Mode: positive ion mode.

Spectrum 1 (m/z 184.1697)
{184.1694, 98.54} C11H22NO+ precursor | {167.1432, 62.89} C11H19O+ (loss of NH3) | {166.1226, 6.77} | {166.0860, 5.33} | {156.1385, 77.05} C9H18NO+ (loss of C2H4)
{152.0695, 6.53} | {149.1327, 100.00} C11H17+ (loss of H2O + NH3) | {142.1592, 11.52} C9H20N+ (loss of C2H2O) | {142.0863, 5.73} | {141.1387, 14.86}
{139.1230, 9.54} | {138.0908, 5.63} | {128.1072, 16.70} C7H14NO+ (loss of C4H8) | {125.1325, 13.35} C9H17+ (loss of C2H5NO) | {125.0960, 7.40} C8H13O+ (loss of C3H9N)
{124.0755, 15.09} | {123.1165, 5.51} C9H15+ (loss of C2H7NO) | {121.1014, 20.03} C9H13+ (loss of C2H9NO) | {114.0915, 25.24} C6H12NO+ (loss of C5H10) | {114.0550, 8.36}
{113.1075, 65.77} | {111.0806, 26.61} C7H11O+ (loss of C4H11N) | {110.0599, 8.48} | {109.1014, 18.97} C8H13+ (loss of C3H9NO) | {107.0856, 27.17} C8H11+ (loss of C3H11NO)
{100.0758, 29.61} C5H10NO+ (loss of C6H12) | {98.0964, 12.12} C6H12N+ (loss of C5H10O) | {97.1011, 11.59} C7H13+ (loss of C4H9NO) | {97.0649, 23.79} C6H9O+ (loss of C5H13N) | {96.0807, 15.12} C6H10N+ (loss of C5H12O)
{95.0858, 23.82} C7H11+ (loss of C4H11NO) | {93.0700, 22.41} C7H9+ (loss of C4H13NO) | {86.0602, 26.05} C4H8NO+ (loss of C7H14) | {83.0857, 59.23} C6H11+ | {81.0701, 16.94} C6H9+
{79.0544, 6.52} C6H7+
What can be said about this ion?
C11H22NO+; most likely C11H21NO as [M+H]+. No structure assigned. Estimated probability 0.82. Retention 6.5 min.

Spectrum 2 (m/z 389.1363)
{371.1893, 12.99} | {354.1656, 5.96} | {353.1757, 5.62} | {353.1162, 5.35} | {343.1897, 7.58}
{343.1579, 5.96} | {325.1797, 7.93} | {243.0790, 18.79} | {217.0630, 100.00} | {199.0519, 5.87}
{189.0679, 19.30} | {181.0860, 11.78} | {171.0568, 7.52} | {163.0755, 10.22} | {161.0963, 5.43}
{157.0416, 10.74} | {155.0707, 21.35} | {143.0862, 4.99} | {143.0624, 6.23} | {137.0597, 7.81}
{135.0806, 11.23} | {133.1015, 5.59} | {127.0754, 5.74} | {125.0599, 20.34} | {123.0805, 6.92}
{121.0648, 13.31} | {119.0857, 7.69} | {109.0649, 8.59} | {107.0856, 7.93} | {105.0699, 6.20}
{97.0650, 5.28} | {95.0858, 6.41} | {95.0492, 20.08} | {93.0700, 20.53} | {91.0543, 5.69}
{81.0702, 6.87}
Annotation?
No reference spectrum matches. Tentative formulas, best first: C17H26O8P+ (88% of fragment height); C22H22NaO5+ (80% of fragment height). The first would be C17H25O8P as [M+H]+. If C17H26O8P+: peaks explained: 353.1162 C17H22O6P+, 243.0790 C11H16O4P+, 217.0630 C9H14O4P+, 199.0519 C9H12O3P+, 189.0679 C8H14O3P+, 181.0860 C10H13O3+, 163.0755 C10H11O2+, 161.0963 C11H13O+, 155.0707 C8H11O3+, 143.0862 C11H11+, 137.0597 C8H9O2+, 135.0806 C9H11O+, 133.1015 C10H13+, 127.0754 C7H11O2+, 125.0599 C7H9O2+, 123.0805 C8H11O+, 121.0648 C8H9O+, 119.0857 C9H11+, 109.0649 C7H9O+, 107.0856 C8H11+, 105.0699 C8H9+, 97.0650 C6H9O+, 95.0858 C7H11+, 95.0492 C6H7O+, 93.0700 C7H9+, 91.0543 C7H7+, 81.0702 C6H9+. Mass differences fit C6H10O4 to 243.0790. Retention 6.6 min.

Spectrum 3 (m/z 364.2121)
{364.2126, 33.64} C20H30NO5+ precursor | {347.1861, 78.37} C20H27O5+ (loss of NH3) | {347.1485, 100.00} | {346.2078, 15.52} | {346.1668, 12.73}
{329.1754, 69.34} C20H25O4+ (loss of H2O + NH3) | {329.1383, 69.38} | {311.1642, 30.25} C20H23O3+ (loss of 2 H2O + NH3) | {311.1282, 14.45} | {301.1800, 28.71} C19H25O3+ (loss of CH5NO2)
{301.1437, 52.00} C18H21O4+ (loss of C2H9NO) | {287.1643, 16.25} C18H23O3+ (loss of C2H7NO2) | {287.1280, 13.84} C17H19O4+ (loss of C3H11NO) | {285.1851, 13.53} C19H25O2+ (loss of CH5NO3) | {283.1691, 28.10} C19H23O2+ (loss of CH7NO3)
{283.1330, 28.91} C18H19O3+ (loss of C2H11NO2) | {269.1527, 13.62} | {269.1189, 14.83} | {257.1542, 12.21} C17H21O2+ | {255.1388, 23.30} C17H19O2+
{241.1227, 18.47} | {229.1230, 13.40} C15H17O2+ | {227.1072, 13.21} | {213.1279, 13.29} C15H17O+ | {211.1122, 15.55}
{193.0858, 13.75} C11H13O3+ | {183.1169, 12.01} C14H15+ | {179.1068, 13.44} C11H15O2+ | {171.1168, 12.34} C13H15+ | {168.0656, 15.00} C8H10NO3+
{161.0962, 13.40} C11H13O+ | {157.1013, 15.30} C12H13+ | {119.0854, 12.19} C9H11+ | {118.0501, 15.32} | {107.0857, 18.41} C8H11+
{95.0856, 14.28} C7H11+
What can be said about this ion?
C20H30NO5+; most likely C20H26O5 as [M+NH4]+. No structure assigned. Estimated probability 0.97. Retention 6.9 min.

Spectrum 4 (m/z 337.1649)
{337.1644, 43.11} C18H25O6+ precursor | {320.1566, 32.44} | {319.2271, 100.00} | {319.1902, 26.63} | {319.1539, 47.73} C18H23O5+ (loss of H2O)
{302.1465, 20.31} | {301.1794, 18.11} | {301.1434, 31.57} C18H21O4+ (loss of 2 H2O) | {291.1592, 30.10} C17H23O4+ (loss of CH2O2) | {277.1439, 18.22} C16H21O4+ (loss of C2H4O2)
{273.1484, 38.26} C17H21O3+ (loss of CH2O2 + H2O) | {259.1334, 29.32} C16H19O3+ (loss of C2H6O3) | {255.1385, 17.25} C17H19O2+ (loss of CH6O4) | {245.1540, 24.69} C16H21O2+ (loss of C2H4O4) | {235.1330, 29.43} C14H19O3+
{231.1380, 23.06} C15H19O2+ | {217.1229, 22.59} C14H17O2+ | {213.1276, 19.02} C15H17O+ | {189.1277, 16.27} C13H17O+ | {185.1327, 19.04} C14H17+
{175.1120, 18.68} C12H15O+ | {173.0959, 15.60} C12H13O+ | {171.1170, 21.31} C13H15+ | {161.0960, 15.43} C11H13O+ | {159.1172, 20.68} C12H15+
{157.1013, 18.86} C12H13+ | {151.0755, 22.13} C9H11O2+ | {145.1012, 19.36} C11H13+ | {135.0805, 15.22} C9H11O+ | {133.1015, 18.09} C10H13+
{123.0804, 19.89} C8H11O+ | {121.1012, 16.83} C9H13+ | {119.0857, 19.10} C9H11+ | {109.0648, 16.19} C7H9O+ | {107.0856, 20.94} C8H11+
{95.0857, 16.38} C7H11+
What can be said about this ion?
C18H25O6+; most likely C18H24O6 as [M+H]+. No structure assigned. Estimated probability 0.88. Retention 6.9 min.

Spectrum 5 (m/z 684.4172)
{209.1170, 15.30} C12H17O3+ | {203.1065, 4.04} C13H15O2+ | {193.1231, 3.47} | {191.1067, 6.96} C12H15O2+ | {177.1122, 9.56} C8H17O4+
{177.0909, 3.92} | {175.0751, 5.82} C11H11O2+ | {165.0913, 38.13} C10H13O2+ | {163.1116, 3.45} | {163.0755, 3.77}
{159.0804, 3.88} | {151.0754, 4.42} C9H11O2+ | {149.0962, 6.34} C10H13O+ | {147.0806, 12.56} C10H11O+ | {145.1015, 3.49}
{143.0858, 3.53} | {137.0963, 4.24} C9H13O+ | {135.0803, 7.71} C9H11O+ | {133.0860, 46.90} C6H13O3+ | {131.0708, 5.25} C6H11O3+
{123.1168, 3.58} | {123.0804, 7.23} C8H11O+ | {121.0649, 100.00} C8H9O+ | {119.0853, 5.22} C9H11+ | {109.0651, 6.02} C7H9O+
{107.0856, 5.26} C8H11+ | {105.0698, 4.08} C8H9+ | {99.0804, 3.49} | {99.0442, 3.64} | {95.0493, 9.47} C6H7O+
{93.0700, 24.77} C7H9+ | {91.0544, 6.87} C7H7+ | {89.0598, 75.63} C4H9O2+ | {87.0443, 18.10} C4H7O2+ | {83.0494, 4.52} C5H7O+
{81.0700, 4.32} C6H9+
What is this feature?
[M+NH4]+ of C32H58O14; best candidate, uncertain: OCCOCCOCCOCCOCCOCCOCCOCCOCCOCCOCCOCCOCCOc1ccccc1. Class: Phenol ethers. Estimated probability 0.58. Retention 7.1 min.
Chance of each structure for C32H58O14 [M+NH4]+: 58% OCCOCCOCCOCCOCCOCCOCCOCCOCCOCCOCCOCCOCCOc1ccccc1; 42% not listed

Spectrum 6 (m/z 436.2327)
{419.2145, 63.62} | {419.1563, 40.94} | {401.1977, 100.00} | {401.1563, 36.23} | {383.1856, 62.94} C23H27O5+ (loss of 2 H2O + NH3)
{373.2018, 40.97} C22H29O5+ (loss of CH5NO2) | {373.1633, 34.72} | {359.1857, 26.20} C21H27O5+ (loss of C2H7NO2) | {355.1908, 57.67} C22H27O4+ (loss of CH7NO3) | {355.1526, 26.07}
{341.1752, 29.39} C21H25O4+ (loss of C2H9NO3) | {337.1793, 26.93} C22H25O3+ (loss of CH9NO4) | {327.1588, 21.13} C20H23O4+ | {323.1642, 25.00} C21H23O3+ | {309.1849, 25.29} C21H25O2+
{295.1691, 25.88} C20H23O2+ | {269.1539, 19.98} C18H21O2+ | {227.1275, 21.19} C12H19O4+ | {213.1120, 20.74} C11H17O4+ | {171.1169, 27.22} C13H15+
{161.0960, 27.47} C11H13O+ | {159.0806, 24.30} C11H11O+ | {147.0804, 22.46} C10H11O+ | {145.1013, 27.17} C11H13+ | {135.0804, 24.66} C9H11O+
{126.0913, 28.88} | {123.0807, 23.61} C8H11O+ | {121.1013, 23.38} C9H13+ | {119.0857, 27.10} C9H11+ | {109.0649, 59.67} C7H9O+
{107.0858, 29.22} C8H11+ | {99.0441, 20.43} C5H7O2+ | {95.0857, 26.27} C7H11+ | {95.0492, 22.97} C6H7O+ | {93.0700, 23.90} C7H9+
{81.0701, 74.12} C6H9+
What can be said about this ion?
Ion formula C23H34NO7+; adduct and structure open. Estimated probability 0.91. Retention 7.3 min.

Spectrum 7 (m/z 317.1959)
{299.1641, 92.14} | {285.1496, 26.98} | {271.1694, 58.76} | {257.1541, 46.74} | {257.1262, 28.26}
{253.1590, 32.13} | {239.1441, 29.38} | {213.1276, 27.85} C15H17O+ | {197.1324, 28.75} C15H17+ | {187.1116, 29.22} C13H15O+
{173.0962, 27.08} C12H13O+ | {171.1381, 40.73} C10H19O2+ | {171.1171, 34.74} C13H15+ | {169.1012, 30.58} C13H13+ | {163.0756, 41.87} C10H11O2+
{161.0960, 29.71} C11H13O+ | {159.1167, 28.53} C12H15+ | {159.0806, 29.01} C11H11O+ | {157.1010, 32.05} C12H13+ | {153.1276, 59.39} C10H17O+
{149.0963, 27.02} C10H13O+ | {147.0654, 39.47} C6H11O4+ | {145.1013, 28.99} C11H13+ | {135.1169, 49.29} C10H15+ | {135.0805, 30.68} C9H11O+
{133.1013, 48.19} C10H13+ | {129.0547, 64.61} C6H9O3+ | {119.0857, 29.99} C9H11+ | {111.0442, 100.00} C6H7O2+ | {107.0856, 45.92} C8H11+
{105.0700, 33.23} C8H9+ | {101.0598, 77.18} C5H9O2+ | {95.0857, 28.63} C7H11+ | {93.0699, 26.98} C7H9+ | {83.0494, 30.15} C5H7O+
{81.0701, 28.53} C6H9+
What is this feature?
C16H29O6+; most likely C16H28O6 as [M+H]+. No structure assigned. This scan alone may not settle the call. Estimated probability 0.89. Retention 8.4 min.

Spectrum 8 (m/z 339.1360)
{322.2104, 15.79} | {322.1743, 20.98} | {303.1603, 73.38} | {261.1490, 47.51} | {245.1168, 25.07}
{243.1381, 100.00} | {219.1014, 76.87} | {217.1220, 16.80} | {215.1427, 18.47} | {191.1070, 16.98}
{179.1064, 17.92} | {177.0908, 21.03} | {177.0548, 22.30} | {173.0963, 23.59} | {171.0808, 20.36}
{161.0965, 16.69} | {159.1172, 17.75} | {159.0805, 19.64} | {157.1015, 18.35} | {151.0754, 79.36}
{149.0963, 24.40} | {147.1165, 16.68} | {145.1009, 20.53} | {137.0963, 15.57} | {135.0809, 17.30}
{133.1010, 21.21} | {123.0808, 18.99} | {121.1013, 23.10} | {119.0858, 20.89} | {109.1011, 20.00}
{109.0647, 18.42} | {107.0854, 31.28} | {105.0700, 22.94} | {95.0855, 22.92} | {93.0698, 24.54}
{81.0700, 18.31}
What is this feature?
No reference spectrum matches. Tentative formulas, best first: C17H24O5P+ (89% of fragment height). Mass differences fit HCl to 303.1603. By mass alone: 159.1172 C12H15+, 157.1015 C12H13+, 151.0754 C9H11O2+, 149.0963 C10H13O+, 145.1009 C11H13+, 137.0963 C9H13O+, 135.0809 C9H11O+, 133.1010 C10H13+, 123.0808 C8H11O+, 121.1013 C9H13+, 119.0858 C9H11+, 109.1011 C8H13+, 109.0647 C7H9O+, 107.0854 C8H11+, 105.0700 C8H9+, 95.0855 C7H11+, 93.0698 C7H9+, 81.0700 C6H9+. Retention 8.7 min.

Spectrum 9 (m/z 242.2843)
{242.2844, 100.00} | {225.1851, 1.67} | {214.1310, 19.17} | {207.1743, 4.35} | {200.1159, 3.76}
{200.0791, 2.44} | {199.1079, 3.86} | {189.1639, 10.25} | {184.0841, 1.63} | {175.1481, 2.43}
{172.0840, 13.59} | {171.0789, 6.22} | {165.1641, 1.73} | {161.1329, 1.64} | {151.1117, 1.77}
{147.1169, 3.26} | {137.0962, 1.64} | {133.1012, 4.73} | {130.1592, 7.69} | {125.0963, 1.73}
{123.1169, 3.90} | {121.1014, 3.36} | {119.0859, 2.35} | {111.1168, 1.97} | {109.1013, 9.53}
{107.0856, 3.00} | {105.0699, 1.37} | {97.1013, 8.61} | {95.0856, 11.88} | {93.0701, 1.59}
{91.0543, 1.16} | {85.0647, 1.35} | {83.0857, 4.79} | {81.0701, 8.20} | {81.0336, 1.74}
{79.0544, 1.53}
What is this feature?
Best ion formula, uncertain: C16H36N+. Retention 8.8 min.

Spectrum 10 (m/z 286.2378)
{268.2273, 100.00} C16H30NO2+ (loss of H2O) | {250.2165, 9.33} C16H28NO+ (loss of 2 H2O) | {240.2323, 3.31} | {232.2059, 3.52} | {223.2055, 3.78}
{222.2218, 12.38} C15H28N+ (loss of CH2O2 + H2O) | {219.1386, 3.27} | {205.1952, 6.08} C15H25+ (loss of CH7NO3) | {180.1748, 2.47} | {166.1590, 7.18} C11H20N+
{152.1435, 5.98} C10H18N+ | {149.1326, 4.78} C11H17+ | {138.1278, 4.17} C9H16N+ | {135.1168, 5.94} C10H15+ | {124.1122, 2.24}
{123.1169, 5.11} C9H15+ | {121.1012, 5.65} C9H13+ | {109.1013, 8.57} C8H13+ | {107.0856, 3.69} | {97.1013, 3.61}
{97.0649, 2.17} | {95.0856, 10.85} C7H11+ | {93.0700, 2.98} | {85.1014, 2.03} | {83.0857, 5.04} C6H11+
{81.0701, 9.11} C6H9+
Best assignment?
Tentatively Gly-C14:0, CCCCCCCCCCCCCC(=O)NCC(=O)O or a related isomer (C16H31NO3, [M+H]+). Estimated probability 0.54. Retention 9.3 min.

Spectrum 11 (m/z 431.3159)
{431.3161, 100.00} C27H43O4+ precursor | {413.2317, 19.98} | {344.9761, 37.87} | {263.1642, 44.95} C16H23O3+ | {245.1543, 19.20} C16H21O2+
{189.0911, 22.69} C12H13O2+ | {187.1121, 19.59} C13H15O+ | {173.0960, 22.90} C12H13O+ | {171.1168, 19.40} C13H15+ | {163.1121, 26.51} C11H15O+
{161.0964, 29.54} C11H13O+ | {159.1168, 25.29} C12H15+ | {157.1017, 27.71} C12H13+ | {151.0756, 22.95} C9H11O2+ | {149.0962, 24.05} C10H13O+
{147.0808, 18.52} C10H11O+ | {145.1014, 27.86} C11H13+ | {137.0963, 20.03} C9H13O+ | {135.0804, 26.27} C9H11O+ | {133.1012, 32.37} C10H13+
{133.0649, 21.80} C9H9O+ | {123.0803, 21.18} C8H11O+ | {121.1014, 34.16} C9H13+ | {119.0857, 33.81} C9H11+ | {109.1013, 29.08} C8H13+
{109.0651, 33.47} C7H9O+ | {107.0856, 40.53} C8H11+ | {105.0700, 32.37} C8H9+ | {99.0442, 19.20} C5H7O2+ | {97.0647, 19.06} C6H9O+
{95.0856, 43.38} C7H11+ | {95.0494, 22.25} C6H7O+ | {93.0700, 36.04} C7H9+ | {91.0573, 24.17} | {85.0650, 19.38} C5H9O+
{81.0701, 30.98} C6H9+
What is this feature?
C27H43O4+; most likely C27H42O4 as [M+H]+. No structure assigned. Estimated probability 0.77. Retention 9.4 min.
Chance of each structure for C27H42O4 [M+H]+: 6% CCCCC(C)=CC1CC=CC=CCC(C)C=C(C)C(OC)CC=CC(O)CC(=O)O1; 4% Ophiobolin Z, COC1OC2(OC)CC(C)(O)C3CC4(C)CCC(C(C)C=CC=C(C)C)C4CC=C1C32; 3% 3beta-hydroxycholest-5-en-7-one-26-oate, CC(CCCC(C)C1CCC2C3C(=O)C=C4CC(O)CCC4(C)C3CCC12C)C(=O)O; 87% not listed

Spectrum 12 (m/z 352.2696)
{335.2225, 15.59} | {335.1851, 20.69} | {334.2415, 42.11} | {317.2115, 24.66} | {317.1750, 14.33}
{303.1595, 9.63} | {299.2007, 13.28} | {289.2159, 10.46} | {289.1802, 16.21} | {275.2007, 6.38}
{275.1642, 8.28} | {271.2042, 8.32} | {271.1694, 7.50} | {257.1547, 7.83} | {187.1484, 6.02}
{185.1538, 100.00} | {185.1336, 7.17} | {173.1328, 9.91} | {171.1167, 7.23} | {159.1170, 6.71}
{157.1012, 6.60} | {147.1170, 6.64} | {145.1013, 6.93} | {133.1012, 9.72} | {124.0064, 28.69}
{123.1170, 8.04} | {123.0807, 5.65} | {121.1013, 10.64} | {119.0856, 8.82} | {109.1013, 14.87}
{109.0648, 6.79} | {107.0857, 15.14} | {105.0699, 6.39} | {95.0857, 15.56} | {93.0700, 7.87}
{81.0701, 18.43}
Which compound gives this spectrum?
Ion formula C17H38NO6+; adduct and structure open. Retention 9.6 min.

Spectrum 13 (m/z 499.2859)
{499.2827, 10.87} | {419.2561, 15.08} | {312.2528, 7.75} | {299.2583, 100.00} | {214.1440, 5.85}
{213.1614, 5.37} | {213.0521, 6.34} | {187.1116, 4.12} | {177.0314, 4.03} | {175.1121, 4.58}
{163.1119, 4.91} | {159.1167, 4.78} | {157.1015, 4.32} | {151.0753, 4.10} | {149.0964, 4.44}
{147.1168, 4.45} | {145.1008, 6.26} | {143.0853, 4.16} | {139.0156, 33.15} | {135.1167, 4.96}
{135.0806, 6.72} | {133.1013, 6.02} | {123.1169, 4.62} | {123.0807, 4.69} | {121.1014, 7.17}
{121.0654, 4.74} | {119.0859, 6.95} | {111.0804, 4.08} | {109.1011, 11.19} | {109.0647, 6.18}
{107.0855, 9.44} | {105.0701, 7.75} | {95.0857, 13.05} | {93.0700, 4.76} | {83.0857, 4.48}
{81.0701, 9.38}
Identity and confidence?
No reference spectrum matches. No confident formula. By mass alone: 145.1008 C11H13+, 135.0806 C9H11O+, 133.1013 C10H13+, 121.1014 C9H13+, 119.0859 C9H11+, 109.1011 C8H13+, 109.0647 C7H9O+, 107.0855 C8H11+, 105.0701 C8H9+, 95.0857 C7H11+, 81.0701 C6H9+. Retention 9.8 min.

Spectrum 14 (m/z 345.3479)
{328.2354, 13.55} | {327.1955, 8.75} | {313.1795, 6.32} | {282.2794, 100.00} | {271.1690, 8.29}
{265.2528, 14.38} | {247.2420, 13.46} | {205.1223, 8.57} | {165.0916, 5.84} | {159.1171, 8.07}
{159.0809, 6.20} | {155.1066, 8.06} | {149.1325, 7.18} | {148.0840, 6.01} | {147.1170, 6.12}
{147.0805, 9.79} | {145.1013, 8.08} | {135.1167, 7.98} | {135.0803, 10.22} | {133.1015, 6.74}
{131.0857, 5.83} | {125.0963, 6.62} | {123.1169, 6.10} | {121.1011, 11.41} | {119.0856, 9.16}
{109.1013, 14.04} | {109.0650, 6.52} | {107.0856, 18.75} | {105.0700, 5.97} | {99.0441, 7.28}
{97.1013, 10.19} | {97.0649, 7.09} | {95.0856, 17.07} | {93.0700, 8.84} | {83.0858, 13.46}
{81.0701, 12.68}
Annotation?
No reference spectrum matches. Tentative formulas, best first: C20H45N2O2+ (73% of fragment height). By mass alone: 145.1013 C11H13+, 135.1167 C10H15+, 135.0803 C9H11O+, 133.1015 C10H13+, 131.0857 C10H11+, 125.0963 C8H13O+, 123.1169 C9H15+, 121.1011 C9H13+, 119.0856 C9H11+, 109.1013 C8H13+, 109.0650 C7H9O+, 107.0856 C8H11+, 105.0700 C8H9+, 99.0441 C5H7O2+, 97.1013 C7H13+, 97.0649 C6H9O+, 95.0856 C7H11+, 93.0700 C7H9+, 83.0858 C6H11+, 81.0701 C6H9+. Retention 10.1 min.

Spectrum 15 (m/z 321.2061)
{321.2057, 81.82} C19H29O4+ precursor | {303.2311, 100.00} | {303.1961, 18.35} C19H27O3+ (loss of H2O) | {289.1805, 63.06} C18H25O3+ (loss of CH4O) | {285.2216, 20.53}
{285.1846, 17.78} C19H25O2+ (loss of 2 H2O) | {271.1694, 25.16} C18H23O2+ (loss of CH6O2) | {261.1868, 19.92} | {247.1694, 21.64} C16H23O2+ (loss of C3H6O2) | {243.1750, 18.82} C17H23O+ (loss of C2H6O3)
{229.1586, 33.02} C16H21O+ (loss of C3H8O3) | {219.1387, 28.87} C14H19O2+ | {215.1071, 20.82} | {201.1634, 17.46} C15H21+ | {191.1431, 37.32} C13H19O+
{177.1275, 26.32} C12H17O+ | {173.1329, 31.85} C13H17+ | {171.1170, 20.31} C13H15+ | {159.1172, 30.51} C12H15+ | {149.0963, 21.61} C10H13O+
{147.1168, 25.31} C11H15+ | {145.1014, 24.24} C11H13+ | {135.1170, 29.11} C10H15+ | {135.0803, 21.00} C9H11O+ | {133.1015, 38.78} C10H13+
{123.1169, 49.33} C9H15+ | {123.0804, 22.11} C8H11O+ | {121.1013, 41.00} C9H13+ | {119.0858, 30.77} C9H11+ | {109.1013, 69.73} C8H13+
{107.0856, 47.25} C8H11+ | {105.0699, 27.10} C8H9+ | {97.0285, 52.13} C5H5O2+ | {95.0856, 52.02} C7H11+ | {93.0700, 32.20} C7H9+
{81.0701, 36.35} C6H9+
Which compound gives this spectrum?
Ion formula C19H29O4+; adduct and structure open. Estimated probability 1.00. Retention 10.2 min.

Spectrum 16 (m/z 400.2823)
{355.2248, 57.13} C16H36O6P+ (loss of C2H7N) | {299.1620, 20.97} C12H28O6P+ | {255.1358, 52.00} C10H24O5P+ | {228.1960, 4.25} | {199.0731, 100.00} C6H16O5P+
{143.0105, 12.84} C2H8O5P+ | {124.9999, 4.53} C2H6O4P+ | {109.1013, 2.50} | {107.0856, 2.09} | {101.0962, 16.83} C6H13O+
{98.9842, 17.00} H4O4P+ | {95.0856, 2.66} | {83.0857, 15.26} C6H11+ | {81.0701, 2.02}
What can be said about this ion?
Best ion formula, uncertain: C18H43NO6P+. Estimated probability 0.53. Retention 10.3 min.

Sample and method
Source given for the study: Ocean Environmental Samples
Acquired on: Q Exactive
Sample: method: Q Exactive
Data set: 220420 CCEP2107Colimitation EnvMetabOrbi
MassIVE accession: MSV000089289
